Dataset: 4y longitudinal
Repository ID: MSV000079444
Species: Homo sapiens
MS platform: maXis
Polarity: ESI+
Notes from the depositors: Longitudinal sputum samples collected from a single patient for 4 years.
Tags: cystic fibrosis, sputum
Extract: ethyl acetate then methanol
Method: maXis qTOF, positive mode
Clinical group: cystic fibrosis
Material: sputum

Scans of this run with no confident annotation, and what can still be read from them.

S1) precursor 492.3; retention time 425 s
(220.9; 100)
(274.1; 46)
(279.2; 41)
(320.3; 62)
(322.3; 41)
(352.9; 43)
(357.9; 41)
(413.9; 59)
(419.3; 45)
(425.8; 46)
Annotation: Tentative composition C25H51NO6P+. A better scan would help confirm this.

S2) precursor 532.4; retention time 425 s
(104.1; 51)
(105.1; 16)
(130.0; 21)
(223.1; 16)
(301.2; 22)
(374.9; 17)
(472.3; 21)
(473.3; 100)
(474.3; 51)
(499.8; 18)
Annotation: Tentative composition C26H56NNaO6P+. This ion alone may not settle the call.

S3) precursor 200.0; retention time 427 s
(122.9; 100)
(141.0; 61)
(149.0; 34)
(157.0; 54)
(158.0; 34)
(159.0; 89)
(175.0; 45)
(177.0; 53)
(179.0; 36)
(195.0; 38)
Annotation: Likely inorganic or metal-containing ion.

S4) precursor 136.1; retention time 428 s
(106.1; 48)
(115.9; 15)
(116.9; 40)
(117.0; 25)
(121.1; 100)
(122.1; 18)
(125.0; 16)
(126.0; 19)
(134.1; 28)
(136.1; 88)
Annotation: Tentative composition C9H14N+. A better scan would help confirm this.

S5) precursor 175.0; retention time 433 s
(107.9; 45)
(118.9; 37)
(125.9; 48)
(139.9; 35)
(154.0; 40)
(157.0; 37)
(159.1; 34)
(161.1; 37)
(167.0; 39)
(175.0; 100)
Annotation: Likely inorganic or metal-containing ion.

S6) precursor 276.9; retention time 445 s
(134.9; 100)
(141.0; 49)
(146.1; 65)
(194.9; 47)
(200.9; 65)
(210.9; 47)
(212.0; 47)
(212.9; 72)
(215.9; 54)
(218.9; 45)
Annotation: Likely inorganic or metal-containing ion.

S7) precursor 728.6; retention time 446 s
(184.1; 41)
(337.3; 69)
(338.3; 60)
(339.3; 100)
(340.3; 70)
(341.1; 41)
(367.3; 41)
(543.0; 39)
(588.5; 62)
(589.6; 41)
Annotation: Tentatively the lipid PE O-36:3 (C41H78NO7P, [M+H]+).

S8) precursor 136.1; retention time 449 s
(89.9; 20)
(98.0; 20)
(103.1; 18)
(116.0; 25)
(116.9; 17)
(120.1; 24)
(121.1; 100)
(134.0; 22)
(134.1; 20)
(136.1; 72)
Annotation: Composition C9H14N+; not identified further.

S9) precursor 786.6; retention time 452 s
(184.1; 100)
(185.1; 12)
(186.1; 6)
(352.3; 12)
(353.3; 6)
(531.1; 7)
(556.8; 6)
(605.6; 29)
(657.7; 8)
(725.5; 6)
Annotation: Tentative composition C44H85NO8P+.

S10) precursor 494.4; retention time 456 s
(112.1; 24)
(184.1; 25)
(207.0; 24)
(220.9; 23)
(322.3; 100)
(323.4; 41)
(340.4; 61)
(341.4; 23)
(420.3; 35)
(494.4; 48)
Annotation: Tentative composition C25H53NO6P+. A better scan would help confirm this.

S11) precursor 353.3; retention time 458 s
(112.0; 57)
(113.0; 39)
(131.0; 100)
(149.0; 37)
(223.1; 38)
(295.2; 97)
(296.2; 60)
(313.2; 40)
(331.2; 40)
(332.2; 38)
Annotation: Tentative composition C19H38NaO4+. This ion alone may not settle the call.

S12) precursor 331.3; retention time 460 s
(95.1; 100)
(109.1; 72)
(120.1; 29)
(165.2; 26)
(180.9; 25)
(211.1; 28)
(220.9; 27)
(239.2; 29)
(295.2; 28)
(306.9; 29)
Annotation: Tentative composition C19H39O4+. A better scan would help confirm this.

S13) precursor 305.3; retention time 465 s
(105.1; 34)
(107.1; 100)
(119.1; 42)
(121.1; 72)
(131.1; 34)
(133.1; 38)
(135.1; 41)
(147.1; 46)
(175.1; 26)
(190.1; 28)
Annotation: Tentative composition C20H33O2+.

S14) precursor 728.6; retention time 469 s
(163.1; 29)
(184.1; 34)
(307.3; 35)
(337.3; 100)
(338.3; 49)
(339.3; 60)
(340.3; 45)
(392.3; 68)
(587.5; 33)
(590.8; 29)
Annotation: Tentative composition C41H79NO7P+.

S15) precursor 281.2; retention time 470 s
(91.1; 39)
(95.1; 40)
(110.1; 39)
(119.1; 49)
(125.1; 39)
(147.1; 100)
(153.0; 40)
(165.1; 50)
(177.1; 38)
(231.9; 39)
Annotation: Tentative composition C18H33O2+. A better scan would help confirm this.

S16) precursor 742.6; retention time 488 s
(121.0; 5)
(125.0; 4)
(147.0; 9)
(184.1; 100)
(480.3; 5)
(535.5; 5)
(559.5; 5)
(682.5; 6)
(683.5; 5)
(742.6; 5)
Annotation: Likely the lipid PC O-34:3 (C42H80NO7P, [M+H]+).

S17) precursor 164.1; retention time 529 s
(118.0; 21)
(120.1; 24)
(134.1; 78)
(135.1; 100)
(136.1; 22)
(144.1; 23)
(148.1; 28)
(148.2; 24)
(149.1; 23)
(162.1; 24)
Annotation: Composition C11H18N+; not identified further. A better scan would help confirm this.

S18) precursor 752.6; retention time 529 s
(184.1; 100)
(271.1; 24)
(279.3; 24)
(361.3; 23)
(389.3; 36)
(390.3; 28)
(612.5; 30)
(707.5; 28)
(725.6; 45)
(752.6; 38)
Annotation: Tentative composition C41H80NNaO7P+. This ion alone may not settle the call.

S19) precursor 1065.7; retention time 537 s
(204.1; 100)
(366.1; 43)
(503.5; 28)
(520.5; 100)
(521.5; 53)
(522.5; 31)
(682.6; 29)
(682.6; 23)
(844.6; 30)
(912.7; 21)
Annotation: C54H101N2O18+; most likely C54H100N2O18 as [M+H]+. No structure assigned.

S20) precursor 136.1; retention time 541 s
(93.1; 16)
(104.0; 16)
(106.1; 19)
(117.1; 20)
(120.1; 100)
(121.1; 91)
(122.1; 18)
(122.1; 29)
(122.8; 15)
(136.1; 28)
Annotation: Composition C9H14N+; not identified further.

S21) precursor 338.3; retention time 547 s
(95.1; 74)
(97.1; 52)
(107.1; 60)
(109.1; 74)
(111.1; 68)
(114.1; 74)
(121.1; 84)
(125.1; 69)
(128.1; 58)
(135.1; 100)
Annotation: Composition C22H44NO+; not identified further.

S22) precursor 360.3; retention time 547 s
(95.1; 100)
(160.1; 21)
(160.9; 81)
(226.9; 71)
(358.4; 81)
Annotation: Composition C22H43NNaO+; not identified further. This ion alone may not settle the call.

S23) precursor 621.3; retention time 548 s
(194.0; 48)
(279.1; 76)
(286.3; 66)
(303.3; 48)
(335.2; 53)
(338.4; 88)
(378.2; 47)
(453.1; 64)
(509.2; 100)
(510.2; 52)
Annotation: Tentative composition C33H51O7P2+. A better scan would help confirm this.

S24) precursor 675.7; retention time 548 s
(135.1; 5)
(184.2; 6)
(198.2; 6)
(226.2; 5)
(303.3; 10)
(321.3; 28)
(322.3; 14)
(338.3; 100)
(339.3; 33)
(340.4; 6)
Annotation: Composition C44H87N2O2+; not identified further.

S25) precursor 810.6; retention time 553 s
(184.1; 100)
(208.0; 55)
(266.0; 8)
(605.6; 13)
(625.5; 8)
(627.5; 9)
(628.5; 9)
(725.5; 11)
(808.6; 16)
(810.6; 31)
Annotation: Likely the lipid PC 38:4 (C46H84NO8P, [M+H]+).

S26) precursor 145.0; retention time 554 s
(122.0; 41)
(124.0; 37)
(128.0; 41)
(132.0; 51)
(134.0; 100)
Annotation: Likely inorganic or metal-containing ion.

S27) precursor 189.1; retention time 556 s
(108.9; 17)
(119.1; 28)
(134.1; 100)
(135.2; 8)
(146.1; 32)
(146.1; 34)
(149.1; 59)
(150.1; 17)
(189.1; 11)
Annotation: C12H17N2+; most likely C12H16N2 as [M+H]+. No structure assigned.

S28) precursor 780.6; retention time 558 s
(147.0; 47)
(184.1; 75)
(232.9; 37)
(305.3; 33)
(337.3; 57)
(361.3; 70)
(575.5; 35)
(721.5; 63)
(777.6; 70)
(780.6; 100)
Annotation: Tentatively the lipid PC 36:4;O (C44H80NO9P, [M+H-H2O]+).

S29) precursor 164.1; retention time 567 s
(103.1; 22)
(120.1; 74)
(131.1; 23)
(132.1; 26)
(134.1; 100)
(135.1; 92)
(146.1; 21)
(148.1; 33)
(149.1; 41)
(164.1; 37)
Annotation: C11H18N+; most likely C11H17N as [M+H]+. No structure assigned.

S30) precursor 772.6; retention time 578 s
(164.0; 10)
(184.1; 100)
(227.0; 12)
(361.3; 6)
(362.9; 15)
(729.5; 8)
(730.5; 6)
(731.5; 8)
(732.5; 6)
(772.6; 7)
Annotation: Tentatively the lipid PC O-36:2 (C44H86NO7P, [M+H]+).

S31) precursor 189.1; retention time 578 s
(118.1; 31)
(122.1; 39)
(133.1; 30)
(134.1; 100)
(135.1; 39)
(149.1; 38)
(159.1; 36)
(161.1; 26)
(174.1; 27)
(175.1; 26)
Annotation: C12H17N2+; most likely C12H16N2 as [M+H]+. No structure assigned. A better scan would help confirm this.

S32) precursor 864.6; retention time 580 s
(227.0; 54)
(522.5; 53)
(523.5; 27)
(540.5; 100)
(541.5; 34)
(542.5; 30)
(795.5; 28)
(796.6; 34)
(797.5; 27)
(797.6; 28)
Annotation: Tentative composition C46H90NO13+.

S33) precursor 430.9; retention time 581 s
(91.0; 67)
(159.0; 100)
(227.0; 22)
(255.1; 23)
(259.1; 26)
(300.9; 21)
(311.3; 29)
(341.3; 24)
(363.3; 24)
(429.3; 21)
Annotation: Likely inorganic or metal-containing ion. A better scan would help confirm this.

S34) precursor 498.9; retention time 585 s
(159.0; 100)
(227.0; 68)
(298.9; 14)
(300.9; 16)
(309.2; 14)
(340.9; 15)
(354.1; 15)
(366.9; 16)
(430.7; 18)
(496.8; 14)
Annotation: Likely inorganic or metal-containing ion.
